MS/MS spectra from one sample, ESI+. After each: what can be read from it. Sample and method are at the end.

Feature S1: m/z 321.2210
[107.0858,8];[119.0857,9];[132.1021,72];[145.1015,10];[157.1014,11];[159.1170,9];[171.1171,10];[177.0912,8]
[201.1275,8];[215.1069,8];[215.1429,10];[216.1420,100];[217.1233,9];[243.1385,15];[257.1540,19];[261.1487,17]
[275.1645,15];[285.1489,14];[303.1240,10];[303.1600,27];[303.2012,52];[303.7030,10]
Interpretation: By mass alone: 171.1171 C13H15+, 159.1170 C12H15+, 157.1014 C12H13+, 145.1015 C11H13+, 132.1021 C6H14NO2+, 119.0857 C9H11+, 107.0858 C8H11+. It comes off at 6.5 min.

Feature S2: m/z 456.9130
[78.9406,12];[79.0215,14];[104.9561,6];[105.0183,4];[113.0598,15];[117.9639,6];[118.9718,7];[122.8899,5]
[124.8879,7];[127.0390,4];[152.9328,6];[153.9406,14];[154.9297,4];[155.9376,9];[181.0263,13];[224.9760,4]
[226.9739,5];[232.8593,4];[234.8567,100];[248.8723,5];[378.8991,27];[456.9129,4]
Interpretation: Reads as inorganic or metal-containing ion. (p = 0.80). It comes off at 6.5 min.

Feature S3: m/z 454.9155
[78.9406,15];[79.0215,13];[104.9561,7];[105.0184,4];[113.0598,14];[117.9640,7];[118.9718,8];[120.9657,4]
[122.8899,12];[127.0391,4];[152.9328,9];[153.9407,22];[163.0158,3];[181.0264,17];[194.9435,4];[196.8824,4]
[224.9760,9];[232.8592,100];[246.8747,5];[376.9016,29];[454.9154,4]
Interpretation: Reads as inorganic or metal-containing ion. (p = 0.80). It comes off at 6.5 min.

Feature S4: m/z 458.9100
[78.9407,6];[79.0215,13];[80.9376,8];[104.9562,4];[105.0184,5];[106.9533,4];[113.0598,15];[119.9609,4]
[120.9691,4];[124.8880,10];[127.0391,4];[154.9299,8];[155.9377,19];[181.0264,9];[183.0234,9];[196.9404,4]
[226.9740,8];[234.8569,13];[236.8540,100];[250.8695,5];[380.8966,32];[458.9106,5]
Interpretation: Reads as inorganic or metal-containing ion. (p = 0.80). It comes off at 6.5 min.

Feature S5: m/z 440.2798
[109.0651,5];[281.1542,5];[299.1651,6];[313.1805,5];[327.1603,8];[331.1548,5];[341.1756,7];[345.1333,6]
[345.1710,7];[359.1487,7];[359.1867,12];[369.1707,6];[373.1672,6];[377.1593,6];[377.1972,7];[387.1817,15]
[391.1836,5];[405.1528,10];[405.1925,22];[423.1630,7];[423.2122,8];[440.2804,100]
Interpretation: By mass alone: 109.0651 C7H9O+. It comes off at 6.5 min.

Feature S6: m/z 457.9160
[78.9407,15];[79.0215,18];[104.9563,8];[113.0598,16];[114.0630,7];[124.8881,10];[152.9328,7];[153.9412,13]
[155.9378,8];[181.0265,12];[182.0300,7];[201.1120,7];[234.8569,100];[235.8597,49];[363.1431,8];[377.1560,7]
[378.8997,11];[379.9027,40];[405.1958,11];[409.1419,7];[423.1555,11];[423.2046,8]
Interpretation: By mass alone: 113.0598 C6H9O2+. It comes off at 6.5 min.

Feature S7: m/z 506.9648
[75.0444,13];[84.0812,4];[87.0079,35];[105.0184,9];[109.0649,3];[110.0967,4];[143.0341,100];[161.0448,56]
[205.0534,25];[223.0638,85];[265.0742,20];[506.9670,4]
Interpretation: By mass alone: 161.0448 C6H9O5+, 143.0341 C6H7O4+, 105.0184 C3H5O4+, 87.0079 C3H3O3+, 75.0444 C3H7O2+. It comes off at 6.6 min.

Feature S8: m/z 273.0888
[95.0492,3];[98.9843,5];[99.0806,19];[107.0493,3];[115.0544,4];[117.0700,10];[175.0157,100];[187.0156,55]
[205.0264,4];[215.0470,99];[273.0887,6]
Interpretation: Fragment formulas: 215.0470 C9H12O4P+, 187.0156 C7H8O4P+, 175.0157 C6H8O4P+, 99.0806 C6H11O+. Ion formula probably C12H18O5P+. (p = 0.78). It comes off at 6.7 min.

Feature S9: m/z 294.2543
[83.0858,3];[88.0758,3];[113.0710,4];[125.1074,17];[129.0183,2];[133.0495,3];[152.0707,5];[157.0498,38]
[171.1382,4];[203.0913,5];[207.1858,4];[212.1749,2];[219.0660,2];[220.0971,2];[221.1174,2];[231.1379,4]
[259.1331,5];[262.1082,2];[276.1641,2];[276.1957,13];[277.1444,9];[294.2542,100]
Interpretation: Fragments: 207.1858 C13H23N2+, 125.1074 C7H13N2+, 113.0710 C5H9N2O+, 88.0758 C4H10NO+, 83.0858 C6H11+. Ion formula probably C17H32N3O+. It comes off at 6.7 min.

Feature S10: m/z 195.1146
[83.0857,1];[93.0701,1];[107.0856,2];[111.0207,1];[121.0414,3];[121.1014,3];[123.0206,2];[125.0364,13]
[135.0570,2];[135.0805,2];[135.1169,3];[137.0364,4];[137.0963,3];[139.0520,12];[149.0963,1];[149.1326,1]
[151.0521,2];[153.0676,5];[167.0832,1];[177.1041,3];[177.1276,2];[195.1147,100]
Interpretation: Main product ions: 153.0676 C5H14O3P+, 139.0520 C4H12O3P+, 125.0364 C3H10O3P+. Tentatively Octylphosphonic acid, CCCCCCCCP(=O)(O)O or a related isomer (C8H19O3P, [M+H]+). (p = 0.63). It comes off at 6.8 min.
Possible structures for C8H19O3P [M+H]+ (probability): Octylphosphonic acid, CCCCCCCCP(=O)(O)O, p=0.43 | none of these, p=0.57

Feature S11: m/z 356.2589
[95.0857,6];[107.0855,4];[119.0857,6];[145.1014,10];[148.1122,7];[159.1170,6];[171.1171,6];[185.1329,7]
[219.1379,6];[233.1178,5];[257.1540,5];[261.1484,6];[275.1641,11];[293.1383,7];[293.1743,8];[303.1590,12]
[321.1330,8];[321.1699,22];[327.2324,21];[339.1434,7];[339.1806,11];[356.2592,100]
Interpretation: Ion C23H34NO2+, likely [M+H]+ of C23H33NO2; structure open. A better scan would help confirm this. (p = 0.73). It comes off at 6.8 min.

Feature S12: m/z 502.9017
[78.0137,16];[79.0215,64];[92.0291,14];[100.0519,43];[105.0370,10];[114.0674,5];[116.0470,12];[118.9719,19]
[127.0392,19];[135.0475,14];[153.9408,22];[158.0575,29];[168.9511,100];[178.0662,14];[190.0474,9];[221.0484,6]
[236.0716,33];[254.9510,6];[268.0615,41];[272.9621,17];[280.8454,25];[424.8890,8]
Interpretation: By mass alone: 127.0392 C6H7O3+. It comes off at 6.9 min.

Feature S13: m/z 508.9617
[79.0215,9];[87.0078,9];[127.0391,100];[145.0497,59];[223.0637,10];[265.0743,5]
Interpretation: Tentative formulas, best first: C14H9N2O17S+, score 0.18. By mass alone: 145.0497 C6H9O4+, 127.0391 C6H7O3+, 87.0078 C3H3O3+. It comes off at 6.9 min.

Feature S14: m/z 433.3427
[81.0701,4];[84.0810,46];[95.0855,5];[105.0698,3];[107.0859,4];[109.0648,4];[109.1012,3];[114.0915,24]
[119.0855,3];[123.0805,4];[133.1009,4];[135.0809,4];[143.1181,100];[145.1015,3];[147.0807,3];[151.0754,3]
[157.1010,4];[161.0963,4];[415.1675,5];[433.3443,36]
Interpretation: Main product ions: 143.1181 C7H15N2O+, 114.0915 C6H12NO+, 95.0855 C7H11+, 84.0810 C5H10N+. Ion formula probably C26H45N2O3+. (p = 0.64). It comes off at 6.9 min.

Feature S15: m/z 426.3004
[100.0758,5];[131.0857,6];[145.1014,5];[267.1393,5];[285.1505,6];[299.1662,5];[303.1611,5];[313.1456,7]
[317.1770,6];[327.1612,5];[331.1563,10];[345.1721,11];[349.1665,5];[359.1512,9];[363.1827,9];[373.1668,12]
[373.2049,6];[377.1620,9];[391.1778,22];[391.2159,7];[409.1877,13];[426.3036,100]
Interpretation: By mass alone: 145.1014 C11H13+, 131.0857 C10H11+, 100.0758 C5H10NO+. It comes off at 7.0 min.

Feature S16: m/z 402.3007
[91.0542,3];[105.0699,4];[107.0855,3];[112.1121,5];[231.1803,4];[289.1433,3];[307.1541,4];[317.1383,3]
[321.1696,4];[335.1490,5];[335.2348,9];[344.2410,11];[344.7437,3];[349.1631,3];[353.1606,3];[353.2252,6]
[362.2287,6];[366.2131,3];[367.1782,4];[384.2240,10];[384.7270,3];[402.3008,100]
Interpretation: By mass alone: 112.1121 C7H14N+, 107.0855 C8H11+, 105.0699 C8H9+, 91.0542 C7H7+. Commonly read as 91.0542 (benzyl or tropylium), though other structures fit. It comes off at 7.1 min.

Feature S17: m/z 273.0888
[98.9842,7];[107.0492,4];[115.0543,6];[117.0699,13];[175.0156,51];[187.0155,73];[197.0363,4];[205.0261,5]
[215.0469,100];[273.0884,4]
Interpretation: Fragments: 215.0469 C9H12O4P+, 187.0155 C7H8O4P+, 175.0156 C6H8O4P+, 117.0699 C9H9+. Ion formula probably C12H18O5P+. (p = 0.78). It comes off at 7.2 min.

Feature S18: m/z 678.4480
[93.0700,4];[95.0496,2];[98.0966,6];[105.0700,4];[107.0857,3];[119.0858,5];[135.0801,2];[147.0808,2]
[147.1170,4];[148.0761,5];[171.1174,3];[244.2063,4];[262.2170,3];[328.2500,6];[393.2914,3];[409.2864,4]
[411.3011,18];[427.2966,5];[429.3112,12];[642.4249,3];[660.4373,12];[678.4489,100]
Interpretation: Tentative formulas, best first: C36H66NNaO7P+, score 0.09. Neutral losses: H2O to 660.4373. By mass alone: 171.1174 C13H15+, 147.1170 C11H15+, 119.0858 C9H11+, 107.0857 C8H11+, 105.0700 C8H9+, 98.0966 C6H12N+, 95.0496 C6H7O+, 93.0700 C7H9+. It comes off at 7.4 min.

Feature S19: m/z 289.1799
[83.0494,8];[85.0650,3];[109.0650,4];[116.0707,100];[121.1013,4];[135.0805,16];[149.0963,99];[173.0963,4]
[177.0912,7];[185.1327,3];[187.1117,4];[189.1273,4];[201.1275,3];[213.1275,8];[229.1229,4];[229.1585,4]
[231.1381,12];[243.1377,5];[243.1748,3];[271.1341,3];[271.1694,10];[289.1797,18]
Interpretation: Fragment formulas: 231.1381 C15H19O2+, 149.0963 C10H13O+, 135.0805 C9H11O+. Composition C18H25O3+; not identified further. (p = 1.00). It comes off at 7.4 min.

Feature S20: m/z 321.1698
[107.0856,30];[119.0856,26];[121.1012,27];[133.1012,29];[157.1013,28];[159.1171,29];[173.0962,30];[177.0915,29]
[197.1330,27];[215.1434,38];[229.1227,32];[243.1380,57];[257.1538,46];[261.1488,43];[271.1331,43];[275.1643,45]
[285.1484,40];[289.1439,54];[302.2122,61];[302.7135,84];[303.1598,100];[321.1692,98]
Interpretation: Main product ions: 303.1598 C18H23O4+, 289.1439 C17H21O4+, 275.1643 C17H23O3+, 261.1488 C16H21O3+, 257.1538 C17H21O2+, 243.1380 C16H19O2+. Ion C18H25O5+, likely [M+H]+ of C18H24O5; structure open. (p = 0.86). It comes off at 7.4 min.

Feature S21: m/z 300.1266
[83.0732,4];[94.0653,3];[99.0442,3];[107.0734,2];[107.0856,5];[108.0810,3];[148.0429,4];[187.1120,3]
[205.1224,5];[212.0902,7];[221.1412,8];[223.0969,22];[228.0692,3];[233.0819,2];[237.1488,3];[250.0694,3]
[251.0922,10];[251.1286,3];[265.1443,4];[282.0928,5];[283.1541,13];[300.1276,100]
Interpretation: Probably not a sample metabolite as such: calcium adduct ion, CaC16H22NO2+. (p = 0.54). It comes off at 7.5 min.

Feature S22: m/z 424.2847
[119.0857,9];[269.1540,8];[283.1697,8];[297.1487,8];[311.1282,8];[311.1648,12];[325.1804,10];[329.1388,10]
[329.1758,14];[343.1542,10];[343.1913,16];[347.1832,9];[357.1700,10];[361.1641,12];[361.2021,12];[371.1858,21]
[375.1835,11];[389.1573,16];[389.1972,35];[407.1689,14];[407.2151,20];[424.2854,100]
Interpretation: By mass alone: 119.0857 C9H11+. It comes off at 7.5 min.

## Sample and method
Source given for the study: Ocean Environmental Samples
Instrument: Q Exactive
Method: Q Exactive LC-MS
Project: 220420 PlumesBlooms EnvMetabOrbi
Tags: Ocean
Repository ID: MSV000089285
